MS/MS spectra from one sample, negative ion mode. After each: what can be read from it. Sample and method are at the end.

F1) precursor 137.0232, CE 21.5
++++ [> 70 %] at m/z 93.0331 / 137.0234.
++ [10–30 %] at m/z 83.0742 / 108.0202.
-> Likely inorganic or metal-containing ion. This scan alone may not settle the call. Estimated probability 0.78. The spectrum may be mixed. It comes off at 10.0 min.

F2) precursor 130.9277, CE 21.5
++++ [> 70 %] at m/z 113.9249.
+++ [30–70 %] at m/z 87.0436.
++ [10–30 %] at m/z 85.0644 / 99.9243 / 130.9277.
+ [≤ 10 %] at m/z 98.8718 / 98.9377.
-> Likely inorganic or metal-containing ion. Estimated probability 0.80. It comes off at 10.0 min.

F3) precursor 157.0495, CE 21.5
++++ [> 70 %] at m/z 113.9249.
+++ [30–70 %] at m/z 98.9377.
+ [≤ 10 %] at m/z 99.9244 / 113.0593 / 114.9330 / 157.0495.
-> Likely inorganic or metal-containing ion. Estimated probability 0.80. The spectrum may be mixed. It comes off at 10.0 min.

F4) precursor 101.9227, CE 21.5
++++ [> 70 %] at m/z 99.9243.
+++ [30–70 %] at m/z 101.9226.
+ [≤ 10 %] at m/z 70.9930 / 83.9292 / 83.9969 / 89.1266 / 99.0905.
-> Likely inorganic or metal-containing ion. This scan alone may not settle the call. Estimated probability 0.78. The spectrum may be mixed. It comes off at 10.0 min.

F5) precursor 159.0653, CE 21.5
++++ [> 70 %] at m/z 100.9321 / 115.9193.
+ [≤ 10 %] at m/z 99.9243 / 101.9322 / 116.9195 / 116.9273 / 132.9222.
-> Likely inorganic or metal-containing ion. Estimated probability 0.80. The spectrum may be mixed. It comes off at 10.0 min.

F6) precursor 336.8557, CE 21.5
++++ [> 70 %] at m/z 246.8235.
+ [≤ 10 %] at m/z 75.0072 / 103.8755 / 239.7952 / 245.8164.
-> Likely inorganic or metal-containing ion. Estimated probability 0.80. It comes off at 10.0 min.

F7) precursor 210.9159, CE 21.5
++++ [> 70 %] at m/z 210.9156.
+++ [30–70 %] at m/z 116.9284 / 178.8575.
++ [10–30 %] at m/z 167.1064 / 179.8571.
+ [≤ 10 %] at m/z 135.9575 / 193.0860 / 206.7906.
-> Likely inorganic or metal-containing ion. Estimated probability 0.80. It comes off at 10.0 min.

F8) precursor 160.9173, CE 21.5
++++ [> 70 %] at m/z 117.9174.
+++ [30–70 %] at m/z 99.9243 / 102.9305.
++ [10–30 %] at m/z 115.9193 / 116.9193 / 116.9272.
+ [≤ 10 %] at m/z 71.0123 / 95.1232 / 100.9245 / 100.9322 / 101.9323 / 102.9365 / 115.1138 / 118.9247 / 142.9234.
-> Likely inorganic or metal-containing ion. Estimated probability 0.80. The spectrum may be mixed. It comes off at 10.0 min.

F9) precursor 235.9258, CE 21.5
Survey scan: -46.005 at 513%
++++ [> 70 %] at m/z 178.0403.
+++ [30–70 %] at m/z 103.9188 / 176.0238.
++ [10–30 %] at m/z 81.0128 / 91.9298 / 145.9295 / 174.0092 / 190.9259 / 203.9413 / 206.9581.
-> Likely inorganic or metal-containing ion. Estimated probability 0.80. It comes off at 10.0 min.

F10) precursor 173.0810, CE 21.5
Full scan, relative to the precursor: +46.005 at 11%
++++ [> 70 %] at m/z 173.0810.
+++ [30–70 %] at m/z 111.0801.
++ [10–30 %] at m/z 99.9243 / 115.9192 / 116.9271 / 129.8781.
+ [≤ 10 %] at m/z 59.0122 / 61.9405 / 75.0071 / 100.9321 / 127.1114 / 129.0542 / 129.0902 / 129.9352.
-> Likely inorganic or metal-containing ion. This scan alone may not settle the call. Estimated probability 0.78. It comes off at 10.0 min.

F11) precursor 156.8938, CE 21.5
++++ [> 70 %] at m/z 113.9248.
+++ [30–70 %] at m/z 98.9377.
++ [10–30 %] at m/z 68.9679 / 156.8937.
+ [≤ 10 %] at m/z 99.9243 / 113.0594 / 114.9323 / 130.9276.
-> Likely inorganic or metal-containing ion. Estimated probability 0.80. The spectrum may be mixed. It comes off at 10.0 min.

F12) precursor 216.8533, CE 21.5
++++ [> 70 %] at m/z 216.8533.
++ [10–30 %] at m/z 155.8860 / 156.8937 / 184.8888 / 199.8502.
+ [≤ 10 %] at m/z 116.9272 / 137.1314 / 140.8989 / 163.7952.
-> Likely inorganic or metal-containing ion. Estimated probability 0.80. It comes off at 10.0 min.

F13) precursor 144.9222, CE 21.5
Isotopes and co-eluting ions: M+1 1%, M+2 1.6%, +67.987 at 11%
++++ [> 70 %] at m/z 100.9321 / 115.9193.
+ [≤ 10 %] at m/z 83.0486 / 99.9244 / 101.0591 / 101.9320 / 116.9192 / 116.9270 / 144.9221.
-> Likely inorganic or metal-containing ion. Estimated probability 0.80. It comes off at 10.0 min.

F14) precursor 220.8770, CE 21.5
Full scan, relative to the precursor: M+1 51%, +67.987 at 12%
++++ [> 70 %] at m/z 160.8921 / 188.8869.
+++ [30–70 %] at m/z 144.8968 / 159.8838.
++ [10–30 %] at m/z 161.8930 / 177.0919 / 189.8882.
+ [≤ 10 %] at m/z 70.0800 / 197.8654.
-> Likely inorganic or metal-containing ion. Estimated probability 0.80. It comes off at 10.0 min.

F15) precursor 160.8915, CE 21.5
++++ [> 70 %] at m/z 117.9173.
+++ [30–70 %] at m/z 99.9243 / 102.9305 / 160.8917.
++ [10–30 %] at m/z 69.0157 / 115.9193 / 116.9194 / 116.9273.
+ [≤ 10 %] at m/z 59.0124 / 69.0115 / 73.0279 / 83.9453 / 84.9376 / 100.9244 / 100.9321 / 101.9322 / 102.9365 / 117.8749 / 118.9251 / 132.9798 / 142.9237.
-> Likely inorganic or metal-containing ion. Estimated probability 0.80. The spectrum may be mixed. It comes off at 10.0 min.

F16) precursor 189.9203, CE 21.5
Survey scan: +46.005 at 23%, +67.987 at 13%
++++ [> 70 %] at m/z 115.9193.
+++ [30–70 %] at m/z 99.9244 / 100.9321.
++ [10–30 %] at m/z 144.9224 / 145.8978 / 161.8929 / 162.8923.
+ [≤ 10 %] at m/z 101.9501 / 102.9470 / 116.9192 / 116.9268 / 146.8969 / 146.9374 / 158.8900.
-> Likely inorganic or metal-containing ion. Estimated probability 0.80. It comes off at 10.0 min.

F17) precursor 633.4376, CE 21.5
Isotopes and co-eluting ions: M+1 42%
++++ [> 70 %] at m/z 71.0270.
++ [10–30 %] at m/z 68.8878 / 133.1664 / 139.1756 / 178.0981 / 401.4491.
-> Best ion formula, uncertain: C37H61O8-. This scan alone may not settle the call. Some main peaks are unassigned, so the spectrum may be mixed. It comes off at 10.0 min.

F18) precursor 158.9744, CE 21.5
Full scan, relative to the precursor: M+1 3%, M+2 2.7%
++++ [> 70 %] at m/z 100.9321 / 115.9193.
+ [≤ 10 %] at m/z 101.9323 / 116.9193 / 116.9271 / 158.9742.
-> Likely inorganic or metal-containing ion. Estimated probability 0.80. It comes off at 10.0 min.

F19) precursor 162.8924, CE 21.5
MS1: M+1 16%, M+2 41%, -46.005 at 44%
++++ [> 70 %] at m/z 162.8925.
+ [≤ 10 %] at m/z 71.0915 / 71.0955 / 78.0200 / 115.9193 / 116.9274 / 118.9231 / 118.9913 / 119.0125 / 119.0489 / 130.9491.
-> Likely inorganic or metal-containing ion. This scan alone may not settle the call. Estimated probability 0.78. It comes off at 10.0 min.

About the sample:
Species: Solanum lycopersicum
Acquired on: Thermo Q Exactive Plus Orbitrap
Run details: treatment: hypoxia (48 h waterlogging); strain: Moneymaker; method: C30 reversed phase, negative mode; material: roots; extract: isopropanol/chloroform/methanol lipid extraction; chromatography: Reversed phase; Thermo Accucore C30 (150 x 2.1mm,2.6um)
Dataset: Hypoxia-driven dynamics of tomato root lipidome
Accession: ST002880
